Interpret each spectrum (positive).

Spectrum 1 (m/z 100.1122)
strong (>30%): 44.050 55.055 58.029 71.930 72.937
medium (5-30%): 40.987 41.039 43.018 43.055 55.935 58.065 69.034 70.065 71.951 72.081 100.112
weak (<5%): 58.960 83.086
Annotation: C6H14N+; most likely C6H13N as [M+H]+. No structure assigned.

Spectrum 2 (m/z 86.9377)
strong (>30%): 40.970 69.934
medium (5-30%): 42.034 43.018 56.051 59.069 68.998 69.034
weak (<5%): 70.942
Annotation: No formula scored well. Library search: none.

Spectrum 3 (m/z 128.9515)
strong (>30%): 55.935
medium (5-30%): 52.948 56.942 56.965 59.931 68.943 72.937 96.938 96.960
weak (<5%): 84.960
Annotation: Reads as inorganic or metal-containing ion.

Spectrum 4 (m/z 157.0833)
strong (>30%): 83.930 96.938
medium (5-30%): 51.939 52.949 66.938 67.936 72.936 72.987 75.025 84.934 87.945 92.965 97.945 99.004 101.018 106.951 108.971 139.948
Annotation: Reads as inorganic or metal-containing ion.

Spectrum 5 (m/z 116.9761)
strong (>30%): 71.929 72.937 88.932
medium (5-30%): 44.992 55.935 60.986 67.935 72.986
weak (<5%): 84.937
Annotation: Reads as inorganic or metal-containing ion.

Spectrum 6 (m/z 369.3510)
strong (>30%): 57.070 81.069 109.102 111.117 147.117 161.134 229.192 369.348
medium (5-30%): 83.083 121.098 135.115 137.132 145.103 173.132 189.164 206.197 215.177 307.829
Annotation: Low-mass fragments fit 173.132 C13H17+, 147.117 C11H15+, 137.132 C10H17+, 111.117 C8H15+, 81.069 C6H9+, 57.070 C4H9+. No formula scored well. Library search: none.

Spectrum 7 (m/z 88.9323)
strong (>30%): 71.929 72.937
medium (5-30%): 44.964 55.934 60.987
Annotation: Reads as inorganic or metal-containing ion.

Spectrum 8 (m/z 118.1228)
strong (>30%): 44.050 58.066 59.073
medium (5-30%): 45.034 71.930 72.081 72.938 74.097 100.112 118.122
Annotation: [M+H]+ of C6H15NO, probably N,N-Diethylethanolamine, CCN(CC)CCO. Class: Organonitrogen compounds.
Peaks:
44.050: C2H6N+ loss of C4H10O
45.034: C2H5O+ loss of C4H11N
58.066: C3H8N+ loss of C3H8O
72.081: C4H10N+ loss of C2H6O
74.097: C4H12N+ loss of C2H4O
100.112: C6H14N+ loss of H2O
118.122: C6H16NO+ (precursor)
Structure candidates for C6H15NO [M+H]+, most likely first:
0.80 N,N-Diethylethanolamine, CCN(CC)CCO
0.20 not listed

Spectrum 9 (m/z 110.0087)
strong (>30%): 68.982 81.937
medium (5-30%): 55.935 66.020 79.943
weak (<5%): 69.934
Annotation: Reads as inorganic or metal-containing ion.

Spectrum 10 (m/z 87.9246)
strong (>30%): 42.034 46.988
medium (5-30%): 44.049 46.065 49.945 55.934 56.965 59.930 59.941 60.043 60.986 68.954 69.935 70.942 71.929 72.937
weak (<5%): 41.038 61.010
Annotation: Reads as inorganic or metal-containing ion.

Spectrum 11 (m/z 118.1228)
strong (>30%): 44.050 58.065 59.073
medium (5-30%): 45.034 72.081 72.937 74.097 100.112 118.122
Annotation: [M+H]+ of C6H15NO, probably N,N-Diethylethanolamine, CCN(CC)CCO. Class: Organonitrogen compounds.
Peaks:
44.050: C2H6N+ loss of C4H10O
45.034: C2H5O+ loss of C4H11N
58.065: C3H8N+ loss of C3H8O
72.081: C4H10N+ loss of C2H6O
74.097: C4H12N+ loss of C2H4O
100.112: C6H14N+ loss of H2O
118.122: C6H16NO+ (precursor)
Structure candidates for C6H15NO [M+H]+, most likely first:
0.80 N,N-Diethylethanolamine, CCN(CC)CCO
0.20 not listed

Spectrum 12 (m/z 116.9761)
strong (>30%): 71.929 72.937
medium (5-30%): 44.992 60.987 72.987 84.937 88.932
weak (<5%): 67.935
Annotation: Reads as inorganic or metal-containing ion.

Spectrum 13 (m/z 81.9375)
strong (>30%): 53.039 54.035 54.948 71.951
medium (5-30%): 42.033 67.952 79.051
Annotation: No formula scored well. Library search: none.

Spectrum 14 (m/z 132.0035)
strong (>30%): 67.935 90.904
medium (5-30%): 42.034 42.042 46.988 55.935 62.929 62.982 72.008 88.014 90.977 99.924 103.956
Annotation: Reads as inorganic or metal-containing ion.

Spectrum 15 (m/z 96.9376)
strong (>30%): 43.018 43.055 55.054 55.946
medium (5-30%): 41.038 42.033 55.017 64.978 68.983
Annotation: No formula scored well. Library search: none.

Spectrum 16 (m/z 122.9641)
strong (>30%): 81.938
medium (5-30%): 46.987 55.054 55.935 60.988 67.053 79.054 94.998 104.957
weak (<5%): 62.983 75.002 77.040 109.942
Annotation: Reads as inorganic or metal-containing ion.

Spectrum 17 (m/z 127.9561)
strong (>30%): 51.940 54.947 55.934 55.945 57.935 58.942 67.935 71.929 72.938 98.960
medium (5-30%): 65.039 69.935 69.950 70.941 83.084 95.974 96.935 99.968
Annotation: Precursor loses C2H4O2 to 67.935. No formula scored well. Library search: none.

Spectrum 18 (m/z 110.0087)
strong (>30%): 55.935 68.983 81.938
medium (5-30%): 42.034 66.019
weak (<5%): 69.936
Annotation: Reads as inorganic or metal-containing ion.

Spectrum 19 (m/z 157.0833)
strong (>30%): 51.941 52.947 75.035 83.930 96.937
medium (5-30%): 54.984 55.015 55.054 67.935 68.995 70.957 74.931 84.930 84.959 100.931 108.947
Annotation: Reads as inorganic or metal-containing ion.

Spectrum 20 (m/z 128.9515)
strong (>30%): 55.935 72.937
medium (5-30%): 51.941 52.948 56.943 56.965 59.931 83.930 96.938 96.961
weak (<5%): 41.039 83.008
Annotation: Reads as inorganic or metal-containing ion.

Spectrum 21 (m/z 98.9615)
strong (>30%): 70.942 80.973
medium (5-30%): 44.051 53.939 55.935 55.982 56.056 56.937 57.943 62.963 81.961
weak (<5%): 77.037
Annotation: Reads as inorganic or metal-containing ion.

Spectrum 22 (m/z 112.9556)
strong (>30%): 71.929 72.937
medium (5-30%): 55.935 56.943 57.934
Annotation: Reads as inorganic or metal-containing ion.

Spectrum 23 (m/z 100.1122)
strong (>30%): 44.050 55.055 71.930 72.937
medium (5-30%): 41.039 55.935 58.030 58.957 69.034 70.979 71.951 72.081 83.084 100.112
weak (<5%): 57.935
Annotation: C6H14N+; most likely C6H13N as [M+H]+. No structure assigned. Much of the strong signal is not assigned to this ion.

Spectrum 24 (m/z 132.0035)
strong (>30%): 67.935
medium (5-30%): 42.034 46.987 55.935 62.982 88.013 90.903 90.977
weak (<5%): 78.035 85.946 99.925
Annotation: Reads as inorganic or metal-containing ion.

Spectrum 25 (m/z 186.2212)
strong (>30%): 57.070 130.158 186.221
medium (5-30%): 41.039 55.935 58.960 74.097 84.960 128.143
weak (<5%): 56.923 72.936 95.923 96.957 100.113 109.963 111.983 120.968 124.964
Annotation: Best ion formula, uncertain: C12H28N+. This spectrum alone may not be enough to confirm it.
Peaks:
41.039: C3H5+
57.070: C4H9+
74.097: C4H12N+
100.113: C6H14N+ loss of C6H14
128.143: C8H18N+ loss of C4H10
130.158: C8H20N+ loss of C4H8
186.221: C12H28N+ (precursor)

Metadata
Sample origin: Homo sapiens
Instrument: 6545 Q-TOF LC/MS
Data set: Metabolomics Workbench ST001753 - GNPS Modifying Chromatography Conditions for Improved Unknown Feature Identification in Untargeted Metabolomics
